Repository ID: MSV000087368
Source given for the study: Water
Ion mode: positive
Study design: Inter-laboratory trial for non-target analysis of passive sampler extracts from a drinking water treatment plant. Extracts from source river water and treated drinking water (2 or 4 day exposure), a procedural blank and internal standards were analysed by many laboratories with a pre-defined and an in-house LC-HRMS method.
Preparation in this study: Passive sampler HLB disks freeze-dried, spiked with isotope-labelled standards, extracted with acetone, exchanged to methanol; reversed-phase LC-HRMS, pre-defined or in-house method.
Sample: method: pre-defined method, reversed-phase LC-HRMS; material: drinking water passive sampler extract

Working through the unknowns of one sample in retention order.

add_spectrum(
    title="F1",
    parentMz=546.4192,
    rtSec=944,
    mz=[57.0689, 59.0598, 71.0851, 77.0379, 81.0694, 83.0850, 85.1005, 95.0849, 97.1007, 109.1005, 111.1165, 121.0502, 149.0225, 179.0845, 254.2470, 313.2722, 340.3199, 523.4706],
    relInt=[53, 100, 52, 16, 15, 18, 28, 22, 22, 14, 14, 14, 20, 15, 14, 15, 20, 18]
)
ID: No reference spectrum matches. No formula scored well. By mass alone: 111.1165 C8H15+.

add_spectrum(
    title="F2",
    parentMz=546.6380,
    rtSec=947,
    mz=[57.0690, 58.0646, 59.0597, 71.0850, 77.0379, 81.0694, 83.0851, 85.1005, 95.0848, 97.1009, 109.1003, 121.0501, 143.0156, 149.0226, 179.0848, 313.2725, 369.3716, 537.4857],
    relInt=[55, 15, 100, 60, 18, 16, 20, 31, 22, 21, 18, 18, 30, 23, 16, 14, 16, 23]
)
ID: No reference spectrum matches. No formula scored well. By mass alone: 97.1009 C7H13+, 83.0851 C6H11+.

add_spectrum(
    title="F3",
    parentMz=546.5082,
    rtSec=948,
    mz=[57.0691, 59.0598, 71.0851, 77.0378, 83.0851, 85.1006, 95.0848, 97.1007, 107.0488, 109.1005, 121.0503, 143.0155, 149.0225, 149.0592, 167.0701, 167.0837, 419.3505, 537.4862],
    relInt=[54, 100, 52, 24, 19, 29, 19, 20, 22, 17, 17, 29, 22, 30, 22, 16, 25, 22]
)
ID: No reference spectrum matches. No formula scored well. By mass alone: 107.0488 C7H7O+.

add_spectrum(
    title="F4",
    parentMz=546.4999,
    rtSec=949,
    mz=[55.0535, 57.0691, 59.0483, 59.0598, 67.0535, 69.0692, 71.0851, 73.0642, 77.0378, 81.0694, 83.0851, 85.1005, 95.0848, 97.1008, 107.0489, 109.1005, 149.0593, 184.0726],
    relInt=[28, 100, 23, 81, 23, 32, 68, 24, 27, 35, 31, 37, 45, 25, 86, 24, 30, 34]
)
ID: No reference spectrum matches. No formula scored well. By mass alone: 107.0489 C7H7O+, 97.1008 C7H13+, 83.0851 C6H11+, 71.0851 C5H11+.

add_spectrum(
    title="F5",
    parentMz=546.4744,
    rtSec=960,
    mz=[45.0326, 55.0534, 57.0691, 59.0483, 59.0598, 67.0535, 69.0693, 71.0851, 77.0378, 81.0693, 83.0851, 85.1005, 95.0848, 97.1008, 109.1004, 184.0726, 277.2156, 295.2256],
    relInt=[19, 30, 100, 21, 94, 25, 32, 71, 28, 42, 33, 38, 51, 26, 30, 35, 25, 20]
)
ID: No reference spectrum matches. No formula scored well. By mass alone: 97.1008 C7H13+.

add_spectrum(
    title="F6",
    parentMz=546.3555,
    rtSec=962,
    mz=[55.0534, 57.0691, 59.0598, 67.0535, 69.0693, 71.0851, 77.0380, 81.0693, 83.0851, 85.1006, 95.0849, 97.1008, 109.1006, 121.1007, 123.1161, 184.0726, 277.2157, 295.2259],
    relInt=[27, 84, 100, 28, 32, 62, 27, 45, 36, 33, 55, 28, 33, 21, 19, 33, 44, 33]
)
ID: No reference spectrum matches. No formula scored well. By mass alone: 97.1008 C7H13+, 83.0851 C6H11+.

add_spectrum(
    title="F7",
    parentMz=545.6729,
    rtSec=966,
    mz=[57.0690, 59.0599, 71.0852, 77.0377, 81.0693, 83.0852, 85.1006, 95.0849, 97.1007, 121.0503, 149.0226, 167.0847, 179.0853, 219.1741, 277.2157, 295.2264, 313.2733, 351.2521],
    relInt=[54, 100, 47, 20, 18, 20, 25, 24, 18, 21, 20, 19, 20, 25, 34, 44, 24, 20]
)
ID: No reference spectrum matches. No formula scored well. By mass alone: 83.0852 C6H11+, 71.0852 C5H11+.

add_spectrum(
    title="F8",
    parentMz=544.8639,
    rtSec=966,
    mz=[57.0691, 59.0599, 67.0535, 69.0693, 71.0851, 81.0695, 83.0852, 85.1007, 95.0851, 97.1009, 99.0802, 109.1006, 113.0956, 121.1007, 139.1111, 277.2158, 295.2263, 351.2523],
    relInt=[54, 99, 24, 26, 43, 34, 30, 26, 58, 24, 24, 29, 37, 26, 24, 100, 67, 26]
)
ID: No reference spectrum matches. No formula scored well. By mass alone: 99.0802 C6H11O+, 97.1009 C7H13+, 83.0852 C6H11+, 81.0695 C6H9+, 71.0851 C5H11+.

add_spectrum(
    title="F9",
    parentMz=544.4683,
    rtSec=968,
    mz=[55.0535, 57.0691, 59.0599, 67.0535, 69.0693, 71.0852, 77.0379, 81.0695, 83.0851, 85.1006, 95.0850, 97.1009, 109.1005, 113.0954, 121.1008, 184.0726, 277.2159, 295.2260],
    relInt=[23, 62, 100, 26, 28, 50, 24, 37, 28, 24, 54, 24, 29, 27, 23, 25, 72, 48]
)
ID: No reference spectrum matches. No formula scored well. By mass alone: 121.1008 C9H13+, 97.1009 C7H13+, 83.0851 C6H11+, 81.0695 C6H9+, 71.0852 C5H11+.

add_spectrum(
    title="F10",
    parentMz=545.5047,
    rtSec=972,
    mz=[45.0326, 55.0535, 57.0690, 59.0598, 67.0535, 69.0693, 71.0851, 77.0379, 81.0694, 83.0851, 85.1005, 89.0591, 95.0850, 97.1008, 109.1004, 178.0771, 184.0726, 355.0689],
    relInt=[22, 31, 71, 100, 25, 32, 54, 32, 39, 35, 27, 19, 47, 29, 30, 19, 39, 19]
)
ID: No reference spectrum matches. No formula scored well. By mass alone: 97.1008 C7H13+, 83.0851 C6H11+, 71.0851 C5H11+.

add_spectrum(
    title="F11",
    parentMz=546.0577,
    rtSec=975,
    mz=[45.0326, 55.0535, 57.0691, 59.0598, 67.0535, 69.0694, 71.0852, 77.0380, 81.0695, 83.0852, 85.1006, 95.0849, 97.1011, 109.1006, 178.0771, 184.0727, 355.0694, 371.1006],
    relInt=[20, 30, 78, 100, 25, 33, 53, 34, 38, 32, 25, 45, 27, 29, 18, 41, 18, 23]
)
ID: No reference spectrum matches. No formula scored well. By mass alone: 97.1011 C7H13+, 83.0852 C6H11+, 81.0695 C6H9+, 71.0852 C5H11+.

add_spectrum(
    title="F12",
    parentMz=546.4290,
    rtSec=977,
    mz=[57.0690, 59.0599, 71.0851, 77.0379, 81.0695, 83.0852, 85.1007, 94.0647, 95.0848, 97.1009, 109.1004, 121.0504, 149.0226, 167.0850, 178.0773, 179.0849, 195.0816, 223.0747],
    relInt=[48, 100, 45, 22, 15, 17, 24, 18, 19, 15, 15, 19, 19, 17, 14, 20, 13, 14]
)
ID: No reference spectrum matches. No formula scored well. By mass alone: 97.1009 C7H13+, 94.0647 C6H8N+, 83.0852 C6H11+, 81.0695 C6H9+, 71.0851 C5H11+.

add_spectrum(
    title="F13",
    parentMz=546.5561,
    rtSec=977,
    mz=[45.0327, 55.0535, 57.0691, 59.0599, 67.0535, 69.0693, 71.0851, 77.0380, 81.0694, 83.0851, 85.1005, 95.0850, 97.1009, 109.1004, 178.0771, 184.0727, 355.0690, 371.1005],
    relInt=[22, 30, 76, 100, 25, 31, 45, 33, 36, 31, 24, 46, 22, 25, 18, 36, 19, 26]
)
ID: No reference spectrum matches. No formula scored well. By mass alone: 97.1009 C7H13+, 83.0851 C6H11+.

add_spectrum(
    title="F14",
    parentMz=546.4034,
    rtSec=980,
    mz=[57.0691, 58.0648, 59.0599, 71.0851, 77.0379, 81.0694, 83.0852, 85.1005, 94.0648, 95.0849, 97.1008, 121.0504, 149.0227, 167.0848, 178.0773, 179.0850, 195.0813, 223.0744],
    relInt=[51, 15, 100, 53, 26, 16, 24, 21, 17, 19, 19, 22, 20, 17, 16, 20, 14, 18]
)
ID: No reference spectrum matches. No formula scored well. By mass alone: 97.1008 C7H13+, 94.0648 C6H8N+, 83.0852 C6H11+, 71.0851 C5H11+, 58.0648 C3H8N+.

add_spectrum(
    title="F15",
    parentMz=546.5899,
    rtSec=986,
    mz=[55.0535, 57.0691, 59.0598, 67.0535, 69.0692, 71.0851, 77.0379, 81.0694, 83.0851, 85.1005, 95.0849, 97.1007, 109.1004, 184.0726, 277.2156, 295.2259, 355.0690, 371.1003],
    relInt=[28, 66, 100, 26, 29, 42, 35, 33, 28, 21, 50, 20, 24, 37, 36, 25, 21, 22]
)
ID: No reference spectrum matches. No formula scored well.

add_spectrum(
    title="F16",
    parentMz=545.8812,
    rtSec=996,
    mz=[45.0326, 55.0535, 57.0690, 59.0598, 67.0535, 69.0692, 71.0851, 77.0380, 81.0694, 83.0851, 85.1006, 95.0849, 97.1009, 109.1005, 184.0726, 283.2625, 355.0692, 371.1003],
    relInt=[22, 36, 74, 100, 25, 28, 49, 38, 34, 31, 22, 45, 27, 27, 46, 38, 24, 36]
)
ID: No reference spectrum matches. No formula scored well. By mass alone: 97.1009 C7H13+, 83.0851 C6H11+, 71.0851 C5H11+.

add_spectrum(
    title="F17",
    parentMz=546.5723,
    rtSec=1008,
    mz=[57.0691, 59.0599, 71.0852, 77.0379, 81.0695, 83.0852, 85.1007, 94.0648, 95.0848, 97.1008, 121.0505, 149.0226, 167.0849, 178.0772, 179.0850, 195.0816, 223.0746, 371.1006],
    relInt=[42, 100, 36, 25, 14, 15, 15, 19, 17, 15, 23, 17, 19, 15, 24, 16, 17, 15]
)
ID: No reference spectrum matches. No formula scored well. By mass alone: 97.1008 C7H13+, 94.0648 C6H8N+, 83.0852 C6H11+, 81.0695 C6H9+, 71.0852 C5H11+.

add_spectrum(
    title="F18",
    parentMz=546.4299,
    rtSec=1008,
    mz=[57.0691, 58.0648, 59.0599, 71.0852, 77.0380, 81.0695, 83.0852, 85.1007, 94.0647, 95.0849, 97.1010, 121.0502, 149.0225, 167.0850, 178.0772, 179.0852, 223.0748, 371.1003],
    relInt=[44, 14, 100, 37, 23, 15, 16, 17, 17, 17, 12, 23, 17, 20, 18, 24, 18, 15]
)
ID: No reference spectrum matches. No formula scored well. By mass alone: 97.1010 C7H13+, 83.0852 C6H11+, 81.0695 C6H9+, 71.0852 C5H11+, 58.0648 C3H8N+.

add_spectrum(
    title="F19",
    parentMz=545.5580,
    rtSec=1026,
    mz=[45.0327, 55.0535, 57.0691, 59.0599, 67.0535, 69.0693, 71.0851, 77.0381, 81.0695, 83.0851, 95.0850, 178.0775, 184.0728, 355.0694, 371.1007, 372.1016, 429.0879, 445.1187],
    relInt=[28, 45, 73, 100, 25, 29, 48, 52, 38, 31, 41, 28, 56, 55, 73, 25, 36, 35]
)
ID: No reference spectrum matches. No formula scored well. By mass alone: 83.0851 C6H11+, 81.0695 C6H9+, 71.0851 C5H11+.

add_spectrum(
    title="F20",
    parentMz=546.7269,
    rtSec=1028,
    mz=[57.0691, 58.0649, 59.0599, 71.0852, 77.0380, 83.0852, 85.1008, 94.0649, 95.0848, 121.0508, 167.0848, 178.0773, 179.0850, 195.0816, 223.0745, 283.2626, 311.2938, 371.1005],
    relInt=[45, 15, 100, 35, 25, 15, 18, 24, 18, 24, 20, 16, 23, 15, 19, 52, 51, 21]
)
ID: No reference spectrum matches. No formula scored well. By mass alone: 94.0649 C6H8N+, 85.1008 C6H13+, 83.0852 C6H11+, 71.0852 C5H11+, 58.0649 C3H8N+.

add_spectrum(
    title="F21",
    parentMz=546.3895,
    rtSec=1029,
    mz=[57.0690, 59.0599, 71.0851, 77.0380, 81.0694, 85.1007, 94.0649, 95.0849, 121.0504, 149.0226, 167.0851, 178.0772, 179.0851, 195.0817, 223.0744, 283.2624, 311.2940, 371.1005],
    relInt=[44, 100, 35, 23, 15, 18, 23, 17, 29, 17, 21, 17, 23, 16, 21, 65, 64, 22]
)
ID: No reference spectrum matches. No formula scored well. By mass alone: 94.0649 C6H8N+, 71.0851 C5H11+.

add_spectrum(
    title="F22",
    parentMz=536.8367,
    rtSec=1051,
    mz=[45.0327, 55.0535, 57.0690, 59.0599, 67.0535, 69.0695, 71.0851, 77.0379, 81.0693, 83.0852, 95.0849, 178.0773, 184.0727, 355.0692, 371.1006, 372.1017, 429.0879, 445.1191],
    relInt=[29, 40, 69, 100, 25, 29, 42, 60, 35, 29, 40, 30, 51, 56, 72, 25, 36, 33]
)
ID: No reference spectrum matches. No formula scored well. By mass alone: 83.0852 C6H11+, 69.0695 C5H9+.

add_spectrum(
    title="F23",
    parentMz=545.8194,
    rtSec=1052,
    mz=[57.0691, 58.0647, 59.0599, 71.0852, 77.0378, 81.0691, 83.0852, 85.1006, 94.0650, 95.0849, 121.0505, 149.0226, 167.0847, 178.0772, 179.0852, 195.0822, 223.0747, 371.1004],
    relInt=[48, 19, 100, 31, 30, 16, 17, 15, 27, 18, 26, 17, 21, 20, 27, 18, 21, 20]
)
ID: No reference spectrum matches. No formula scored well. By mass alone: 94.0650 C6H8N+, 83.0852 C6H11+, 71.0852 C5H11+, 58.0647 C3H8N+.

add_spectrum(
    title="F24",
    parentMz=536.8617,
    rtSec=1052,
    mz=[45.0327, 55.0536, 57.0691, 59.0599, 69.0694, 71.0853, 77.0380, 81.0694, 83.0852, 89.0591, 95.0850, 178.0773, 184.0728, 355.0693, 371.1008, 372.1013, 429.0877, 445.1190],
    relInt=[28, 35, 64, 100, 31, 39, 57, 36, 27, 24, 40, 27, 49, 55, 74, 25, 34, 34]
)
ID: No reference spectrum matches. No formula scored well. By mass alone: 83.0852 C6H11+, 71.0853 C5H11+.

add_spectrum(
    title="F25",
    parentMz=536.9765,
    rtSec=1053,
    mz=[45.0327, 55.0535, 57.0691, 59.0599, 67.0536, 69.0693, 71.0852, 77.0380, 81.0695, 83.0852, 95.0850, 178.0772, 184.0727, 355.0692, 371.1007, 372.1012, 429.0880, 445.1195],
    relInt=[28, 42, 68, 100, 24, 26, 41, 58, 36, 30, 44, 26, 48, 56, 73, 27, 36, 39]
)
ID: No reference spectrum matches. No formula scored well. By mass alone: 83.0852 C6H11+, 71.0852 C5H11+.
